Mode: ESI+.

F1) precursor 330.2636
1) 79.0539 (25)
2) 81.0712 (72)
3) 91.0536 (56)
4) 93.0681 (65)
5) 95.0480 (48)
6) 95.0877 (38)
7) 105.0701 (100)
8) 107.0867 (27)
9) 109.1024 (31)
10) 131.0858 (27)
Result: Best ion formula, uncertain: C18H36NO4+. (p = 0.86). Elutes at 197 s.
Peak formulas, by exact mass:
  79.0539 = C6H7+
  81.0712 = C6H9+
  91.0536 = C7H7+
  93.0681 = C7H9+
  95.0480 = C6H7O+
  105.0701 = C8H9+
  107.0867 = C8H11+
  109.1024 = C8H13+
  131.0858 = C10H11+

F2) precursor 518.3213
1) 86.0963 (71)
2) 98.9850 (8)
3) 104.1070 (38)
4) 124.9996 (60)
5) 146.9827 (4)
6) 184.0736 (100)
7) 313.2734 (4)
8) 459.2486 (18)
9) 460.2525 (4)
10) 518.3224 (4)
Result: Best ion formula, uncertain: C24H50NNaO7P+. A better scan would help confirm this. (p = 0.71). Elutes at 207 s.
Peak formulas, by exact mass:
  86.0963 = C5H12N+
  104.1070 = C5H14NO+
  313.2734 = C19H37O3+
  459.2486 = C21H41NaO7P+ loss of C3H9N
  518.3224 = precursor

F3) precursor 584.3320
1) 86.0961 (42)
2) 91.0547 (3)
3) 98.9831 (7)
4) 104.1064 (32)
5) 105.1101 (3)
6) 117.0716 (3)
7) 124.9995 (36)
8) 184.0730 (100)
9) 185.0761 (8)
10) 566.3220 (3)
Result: Tentatively the lipid LPC 22:6;O (C30H50NO8P, [M+H]+). (p = 0.59). Elutes at 183 s.
Peak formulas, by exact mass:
  86.0961 = C5H12N+
  98.9831 = H4O4P+
  104.1064 = C5H14NO+
  124.9995 = C2H6O4P+
  184.0730 = C5H15NO4P+

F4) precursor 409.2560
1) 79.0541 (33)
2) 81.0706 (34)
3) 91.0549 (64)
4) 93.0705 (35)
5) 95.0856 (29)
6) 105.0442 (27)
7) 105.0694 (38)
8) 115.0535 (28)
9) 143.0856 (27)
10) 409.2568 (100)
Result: Best ion formula, uncertain: C23H37O6+. A better scan would help confirm this. (p = 0.76). Elutes at 185 s.
Peak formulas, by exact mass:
  79.0541 = C6H7+
  81.0706 = C6H9+
  91.0549 = C7H7+
  93.0705 = C7H9+
  95.0856 = C7H11+
  105.0694 = C8H9+
  115.0535 = C9H7+
  143.0856 = C11H11+
  409.2568 = precursor

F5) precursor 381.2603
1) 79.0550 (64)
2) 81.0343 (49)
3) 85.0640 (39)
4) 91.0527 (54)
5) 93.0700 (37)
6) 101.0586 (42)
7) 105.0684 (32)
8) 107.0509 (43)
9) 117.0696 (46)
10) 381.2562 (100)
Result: Fragments with one fitting formula: 79.0550 C6H7+. No formula scored well. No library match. Elutes at 200 s.

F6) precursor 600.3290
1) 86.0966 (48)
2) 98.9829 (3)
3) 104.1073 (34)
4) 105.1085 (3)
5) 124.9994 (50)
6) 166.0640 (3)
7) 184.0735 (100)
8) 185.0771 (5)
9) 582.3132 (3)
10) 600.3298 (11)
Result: C30H51NO9P+; most likely C30H50NO9P as [M+H]+. No structure assigned. (p = 0.72). Elutes at 176 s.
Peak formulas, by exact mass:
  86.0966 = C5H12N+
  104.1073 = C5H14NO+
  124.9994 = C2H6O4P+
  600.3298 = precursor

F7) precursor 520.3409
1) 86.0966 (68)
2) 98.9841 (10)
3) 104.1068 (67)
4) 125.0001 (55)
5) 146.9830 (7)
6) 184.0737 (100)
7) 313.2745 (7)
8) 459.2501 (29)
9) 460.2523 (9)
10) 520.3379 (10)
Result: C26H51NO7P+; most likely C26H51NO7P as [M]+. No structure assigned. A better scan would help confirm this. (p = 0.76). Elutes at 205 s.
Peak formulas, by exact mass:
  86.0966 = C5H12N+
  98.9841 = H4O4P+
  104.1068 = C5H14NO+
  125.0001 = C2H6O4P+
  146.9830 = C4H4O4P+
  313.2745 = C19H37O3+
  520.3379 = precursor

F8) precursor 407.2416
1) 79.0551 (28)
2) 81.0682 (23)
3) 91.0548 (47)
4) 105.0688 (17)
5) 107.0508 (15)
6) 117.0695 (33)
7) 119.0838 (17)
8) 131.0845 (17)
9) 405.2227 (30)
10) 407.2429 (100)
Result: Best ion formula, uncertain: C23H35O6+. A better scan would help confirm this. (p = 0.90). Elutes at 195 s.
Peak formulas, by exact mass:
  79.0551 = C6H7+
  81.0682 = C6H9+
  91.0548 = C7H7+
  105.0688 = C8H9+
  117.0695 = C9H9+
  119.0838 = C9H11+
  131.0845 = C10H11+
  407.2429 = precursor

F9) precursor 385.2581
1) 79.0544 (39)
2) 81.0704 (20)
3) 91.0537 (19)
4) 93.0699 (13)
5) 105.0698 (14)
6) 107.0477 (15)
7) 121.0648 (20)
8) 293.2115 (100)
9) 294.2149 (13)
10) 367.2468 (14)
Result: C21H37O6+; most likely C21H36O6 as [M+H]+. No structure assigned. (p = 0.88). Elutes at 194 s.
Peak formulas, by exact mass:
  79.0544 = C6H7+
  81.0704 = C6H9+
  91.0537 = C7H7+
  93.0699 = C7H9+
  105.0698 = C8H9+
  107.0477 = C7H7O+
  121.0648 = C8H9O+
  293.2115 = C18H29O3+ loss of C3H8O3
  367.2468 = C21H35O5+ loss of H2O

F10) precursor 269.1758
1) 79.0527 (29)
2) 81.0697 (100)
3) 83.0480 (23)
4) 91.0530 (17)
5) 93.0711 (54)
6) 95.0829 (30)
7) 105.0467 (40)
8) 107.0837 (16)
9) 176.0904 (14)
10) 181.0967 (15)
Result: Best ion formula, uncertain: C15H25O4+. (p = 0.57). Elutes at 186 s.
Peak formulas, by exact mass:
  79.0527 = C6H7+
  81.0697 = C6H9+
  83.0480 = C5H7O+
  91.0530 = C7H7+
  93.0711 = C7H9+
  107.0837 = C8H11+

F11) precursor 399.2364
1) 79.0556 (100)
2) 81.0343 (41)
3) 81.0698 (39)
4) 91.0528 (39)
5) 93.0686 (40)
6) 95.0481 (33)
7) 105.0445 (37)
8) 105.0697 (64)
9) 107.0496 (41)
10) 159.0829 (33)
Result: Best ion formula, uncertain: C21H35O7+. (p = 0.59). Elutes at 177 s.
Peak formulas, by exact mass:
  79.0556 = C6H7+
  81.0343 = C5H5O+
  81.0698 = C6H9+
  91.0528 = C7H7+
  93.0686 = C7H9+
  95.0481 = C6H7O+
  105.0697 = C8H9+
  107.0496 = C7H7O+

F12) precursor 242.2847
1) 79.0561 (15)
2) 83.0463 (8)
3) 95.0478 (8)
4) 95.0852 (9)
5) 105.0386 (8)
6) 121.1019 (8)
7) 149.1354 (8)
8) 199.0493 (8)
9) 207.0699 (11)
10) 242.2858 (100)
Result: Best ion formula, uncertain: C16H36N+. A better scan would help confirm this. Elutes at 198 s.

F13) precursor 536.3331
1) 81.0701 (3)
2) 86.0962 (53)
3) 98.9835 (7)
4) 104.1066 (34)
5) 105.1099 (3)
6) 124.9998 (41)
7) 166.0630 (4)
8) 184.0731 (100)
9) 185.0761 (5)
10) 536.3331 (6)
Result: C26H51NO8P+; most likely C26H50NO8P as [M+H]+. No structure assigned. Class: Glycerophospholipids. (p = 0.99). Elutes at 189 s.
Peak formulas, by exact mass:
  86.0962 = C5H12N+
  98.9835 = H4O4P+
  104.1066 = C5H14NO+
  124.9998 = C2H6O4P+
  184.0731 = C5H15NO4P+
  536.3331 = precursor

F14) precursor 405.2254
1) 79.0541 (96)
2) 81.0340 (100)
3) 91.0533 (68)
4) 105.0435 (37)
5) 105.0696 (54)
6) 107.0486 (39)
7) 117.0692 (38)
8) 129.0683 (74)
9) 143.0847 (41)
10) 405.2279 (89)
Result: The ion is C23H33O6+. A better scan would help confirm this. (p = 0.94). Elutes at 180 s.
Peak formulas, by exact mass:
  79.0541 = C6H7+
  81.0340 = C5H5O+
  91.0533 = C7H7+
  105.0696 = C8H9+
  107.0486 = C7H7O+
  117.0692 = C9H9+
  129.0683 = C10H9+
  143.0847 = C11H11+
  405.2279 = precursor

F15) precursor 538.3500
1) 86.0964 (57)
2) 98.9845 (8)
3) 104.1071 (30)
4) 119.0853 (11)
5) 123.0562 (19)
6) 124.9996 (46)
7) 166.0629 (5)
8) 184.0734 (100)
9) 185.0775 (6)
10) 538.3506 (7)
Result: C26H53NO8P+; most likely C26H52NO8P as [M+H]+. No structure assigned. (p = 0.98). Elutes at 193 s.
Peak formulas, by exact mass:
  86.0964 = C5H12N+
  98.9845 = H4O4P+
  104.1071 = C5H14NO+
  119.0853 = C9H11+
  124.9996 = C2H6O4P+
  538.3506 = precursor

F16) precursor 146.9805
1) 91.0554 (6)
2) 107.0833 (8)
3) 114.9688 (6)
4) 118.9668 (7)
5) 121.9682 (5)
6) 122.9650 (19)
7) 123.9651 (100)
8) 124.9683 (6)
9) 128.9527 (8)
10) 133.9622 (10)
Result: Likely inorganic or metal-containing ion. (p = 0.80). Elutes at 208 s.

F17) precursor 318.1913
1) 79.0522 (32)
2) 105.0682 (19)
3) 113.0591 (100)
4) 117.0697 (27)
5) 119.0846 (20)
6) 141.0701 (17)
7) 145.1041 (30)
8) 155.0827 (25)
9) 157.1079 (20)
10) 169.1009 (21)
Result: Best ion formula, uncertain: C15H28NO6+. A better scan would help confirm this. (p = 0.74). Elutes at 189 s.
Peak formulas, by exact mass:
  79.0522 = C6H7+
  105.0682 = C8H9+
  113.0591 = C6H9O2+
  117.0697 = C9H9+
  119.0846 = C9H11+
  141.0701 = C11H9+
  169.1009 = C13H13+

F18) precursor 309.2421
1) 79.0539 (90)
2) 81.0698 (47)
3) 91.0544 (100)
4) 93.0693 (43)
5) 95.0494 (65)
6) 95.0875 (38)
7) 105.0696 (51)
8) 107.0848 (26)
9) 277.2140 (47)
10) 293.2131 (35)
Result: Best ion formula, uncertain: C19H33O3+. (p = 0.87). Elutes at 211 s.
Peak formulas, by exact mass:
  79.0539 = C6H7+
  81.0698 = C6H9+
  91.0544 = C7H7+
  93.0693 = C7H9+
  95.0494 = C6H7O+
  105.0696 = C8H9+
  107.0848 = C8H11+
  277.2140 = C18H29O2+ loss of CH4O
  293.2131 = C18H29O3+ loss of CH4

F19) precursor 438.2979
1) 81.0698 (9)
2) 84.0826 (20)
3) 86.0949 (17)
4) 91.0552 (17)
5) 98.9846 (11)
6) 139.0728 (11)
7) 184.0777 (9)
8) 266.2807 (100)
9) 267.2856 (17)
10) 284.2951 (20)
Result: Best ion formula, uncertain: C21H45NO6P+. (p = 0.60). Elutes at 211 s.
Peak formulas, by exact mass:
  81.0698 = C6H9+
  86.0949 = C5H12N+
  91.0552 = C7H7+
  98.9846 = H4O4P+
  266.2807 = C18H36N+
  284.2951 = C18H38NO+

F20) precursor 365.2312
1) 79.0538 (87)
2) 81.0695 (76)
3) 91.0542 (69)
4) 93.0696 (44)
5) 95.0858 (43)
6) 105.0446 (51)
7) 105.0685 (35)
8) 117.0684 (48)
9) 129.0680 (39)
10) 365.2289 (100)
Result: C19H34NaO5+; most likely C19H34O5 as [M+Na]+. No structure assigned. This ion alone may not settle the call. (p = 0.76). Elutes at 191 s.
Peak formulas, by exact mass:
  79.0538 = C6H7+
  81.0695 = C6H9+
  91.0542 = C7H7+
  93.0696 = C7H9+
  95.0858 = C7H11+

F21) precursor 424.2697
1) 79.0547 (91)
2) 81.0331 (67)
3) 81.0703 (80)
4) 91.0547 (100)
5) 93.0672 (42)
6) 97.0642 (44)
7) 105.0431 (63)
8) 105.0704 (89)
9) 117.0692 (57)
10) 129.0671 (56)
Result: Best ion formula, uncertain: C23H38NO6+. (p = 0.81). Elutes at 191 s.
Peak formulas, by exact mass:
  79.0547 = C6H7+
  81.0331 = C5H5O+
  81.0703 = C6H9+
  91.0547 = C7H7+
  97.0642 = C6H9O+
  105.0704 = C8H9+
  117.0692 = C9H9+

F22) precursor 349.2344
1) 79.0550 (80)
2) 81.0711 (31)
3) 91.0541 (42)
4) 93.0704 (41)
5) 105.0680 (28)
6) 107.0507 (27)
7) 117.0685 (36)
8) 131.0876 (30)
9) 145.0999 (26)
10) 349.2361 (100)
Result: C19H34NaO4+; most likely C19H34O4 as [M+Na]+. No structure assigned. This ion alone may not settle the call. (p = 0.84). Elutes at 210 s.
Peak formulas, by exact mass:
  79.0550 = C6H7+
  81.0711 = C6H9+
  91.0541 = C7H7+
  93.0704 = C7H9+
  107.0507 = C7H7O+
  349.2361 = precursor

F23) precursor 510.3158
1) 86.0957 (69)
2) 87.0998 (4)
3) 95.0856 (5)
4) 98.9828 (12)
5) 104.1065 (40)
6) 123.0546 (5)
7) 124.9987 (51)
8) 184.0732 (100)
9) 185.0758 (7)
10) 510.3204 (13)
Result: Tentatively the lipid LPC 16:1;O (C24H48NO8P, [M+H]+). (p = 0.92). Elutes at 183 s.
Peak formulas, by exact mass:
  86.0957 = C5H12N+
  95.0856 = C7H11+
  98.9828 = H4O4P+
  104.1065 = C5H14NO+
  124.9987 = C2H6O4P+
  510.3204 = precursor

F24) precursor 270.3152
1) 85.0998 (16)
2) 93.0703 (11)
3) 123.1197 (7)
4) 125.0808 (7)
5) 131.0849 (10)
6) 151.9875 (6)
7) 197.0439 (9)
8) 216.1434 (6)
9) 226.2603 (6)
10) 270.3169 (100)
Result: Best ion formula, uncertain: C18H40N+. Elutes at 211 s.

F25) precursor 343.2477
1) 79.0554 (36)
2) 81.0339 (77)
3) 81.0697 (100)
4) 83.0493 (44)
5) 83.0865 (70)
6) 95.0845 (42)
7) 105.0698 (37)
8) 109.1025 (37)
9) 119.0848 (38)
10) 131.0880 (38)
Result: Best ion formula, uncertain: C19H35O5+. (p = 0.57). Elutes at 193 s.
Peak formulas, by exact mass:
  79.0554 = C6H7+
  81.0339 = C5H5O+
  81.0697 = C6H9+
  83.0493 = C5H7O+
  83.0865 = C6H11+
  95.0845 = C7H11+
  105.0698 = C8H9+
  109.1025 = C8H13+
  119.0848 = C9H11+

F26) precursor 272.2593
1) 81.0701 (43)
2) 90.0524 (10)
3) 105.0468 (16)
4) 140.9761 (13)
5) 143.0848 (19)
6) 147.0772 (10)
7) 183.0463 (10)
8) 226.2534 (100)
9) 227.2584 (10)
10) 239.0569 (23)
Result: Best ion formula, uncertain: C16H34NO2+. (p = 0.79). Elutes at 188 s.
Peak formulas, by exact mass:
  81.0701 = C6H9+
  226.2534 = C15H32N+ loss of CH2O2

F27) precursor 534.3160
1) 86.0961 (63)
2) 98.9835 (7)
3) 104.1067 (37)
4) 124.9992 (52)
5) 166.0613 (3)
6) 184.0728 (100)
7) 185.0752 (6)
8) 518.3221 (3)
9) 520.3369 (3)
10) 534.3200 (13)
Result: Probably PC 18:2, C26H48NO8P, as [M+H]+. (p = 0.70). Elutes at 183 s.
Peak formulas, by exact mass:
  86.0961 = C5H12N+
  98.9835 = H4O4P+
  104.1067 = C5H14NO+
  124.9992 = C2H6O4P+
  184.0728 = C5H15NO4P+
  534.3200 = precursor

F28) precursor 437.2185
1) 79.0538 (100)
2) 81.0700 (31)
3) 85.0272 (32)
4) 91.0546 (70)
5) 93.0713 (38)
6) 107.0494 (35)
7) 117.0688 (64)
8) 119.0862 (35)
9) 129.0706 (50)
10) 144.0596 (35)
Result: Best ion formula, uncertain: C23H33O8+. (p = 0.59). Elutes at 177 s.
Peak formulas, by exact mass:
  79.0538 = C6H7+
  81.0700 = C6H9+
  85.0272 = C4H5O2+
  91.0546 = C7H7+
  93.0713 = C7H9+
  107.0494 = C7H7O+
  117.0688 = C9H9+
  119.0862 = C9H11+
  129.0706 = C10H9+

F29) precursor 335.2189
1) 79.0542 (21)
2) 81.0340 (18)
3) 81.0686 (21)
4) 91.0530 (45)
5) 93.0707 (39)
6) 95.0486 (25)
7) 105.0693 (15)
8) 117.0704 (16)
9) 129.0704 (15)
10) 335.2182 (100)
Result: Best ion formula, uncertain: C20H31O4+. (p = 0.86). Elutes at 196 s.
Peak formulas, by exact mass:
  79.0542 = C6H7+
  81.0340 = C5H5O+
  81.0686 = C6H9+
  91.0530 = C7H7+
  93.0707 = C7H9+
  95.0486 = C6H7O+
  105.0693 = C8H9+
  117.0704 = C9H9+
  129.0704 = C10H9+
  335.2182 = precursor

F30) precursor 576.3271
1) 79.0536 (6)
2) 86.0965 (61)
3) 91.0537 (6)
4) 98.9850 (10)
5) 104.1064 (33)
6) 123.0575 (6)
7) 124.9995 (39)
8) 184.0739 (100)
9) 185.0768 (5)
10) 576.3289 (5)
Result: Tentatively the lipid PC 20:3;O (C28H50NO9P, [M+H]+). (p = 0.52). Elutes at 179 s.
Peak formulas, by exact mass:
  79.0536 = C6H7+
  86.0965 = C5H12N+
  91.0537 = C7H7+
  98.9850 = H4O4P+
  104.1064 = C5H14NO+
  124.9995 = C2H6O4P+
  576.3289 = precursor

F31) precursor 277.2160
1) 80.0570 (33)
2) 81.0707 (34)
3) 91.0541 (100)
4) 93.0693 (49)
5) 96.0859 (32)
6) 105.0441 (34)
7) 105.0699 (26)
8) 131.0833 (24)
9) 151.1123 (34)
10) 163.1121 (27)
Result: Fragments with one fitting formula: 81.0707 C6H9+. No formula scored well. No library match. Elutes at 197 s.

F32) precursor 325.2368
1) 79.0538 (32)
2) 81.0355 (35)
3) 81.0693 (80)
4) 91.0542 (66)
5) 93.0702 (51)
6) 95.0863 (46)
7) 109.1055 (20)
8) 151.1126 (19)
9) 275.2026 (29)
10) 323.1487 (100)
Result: Best ion formula, uncertain: C19H33O4+. (p = 0.83). Elutes at 192 s.
Ranked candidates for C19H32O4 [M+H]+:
  1-Acetoxy-2-hydroxy-16-heptadecyn-4-one, C#CCCCCCCCCCCCC(=O)CC(O)COC(C)=O 19%
  [(E)-2,4-dihydroxyheptadec-12-en-16-ynyl] acetate, C#CCCC=CCCCCCCCC(O)CC(O)COC(C)=O 9%
  none of these 72%
Peak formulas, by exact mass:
  79.0538 = C6H7+
  81.0693 = C6H9+
  91.0542 = C7H7+
  93.0702 = C7H9+
  95.0863 = C7H11+
  151.1126 = C10H15O+
  275.2026 = C18H27O2+ loss of CH6O2

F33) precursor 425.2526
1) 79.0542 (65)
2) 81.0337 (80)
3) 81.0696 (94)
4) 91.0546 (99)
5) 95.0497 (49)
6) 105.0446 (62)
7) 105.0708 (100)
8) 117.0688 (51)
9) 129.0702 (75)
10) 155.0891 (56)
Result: Best ion formula, uncertain: C23H37O7+. (p = 0.63). Elutes at 176 s.
Peak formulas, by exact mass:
  79.0542 = C6H7+
  81.0337 = C5H5O+
  81.0696 = C6H9+
  91.0546 = C7H7+
  95.0497 = C6H7O+
  105.0708 = C8H9+
  117.0688 = C9H9+
  129.0702 = C10H9+

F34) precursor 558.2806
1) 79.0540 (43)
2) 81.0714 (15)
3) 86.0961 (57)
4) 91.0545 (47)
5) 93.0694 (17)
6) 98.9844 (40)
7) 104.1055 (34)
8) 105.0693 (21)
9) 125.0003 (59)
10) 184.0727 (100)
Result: Fragments with one fitting formula: 104.1055 C5H14NO+, 86.0961 C5H12N+, 81.0714 C6H9+. Often a marker: 104.1055 (choline); isomers are possible. Formula candidates: C27H45NO9P+ 0.36. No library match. Elutes at 173 s.

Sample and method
Organism or sample type: Mus musculus
Instrument: maXis
Run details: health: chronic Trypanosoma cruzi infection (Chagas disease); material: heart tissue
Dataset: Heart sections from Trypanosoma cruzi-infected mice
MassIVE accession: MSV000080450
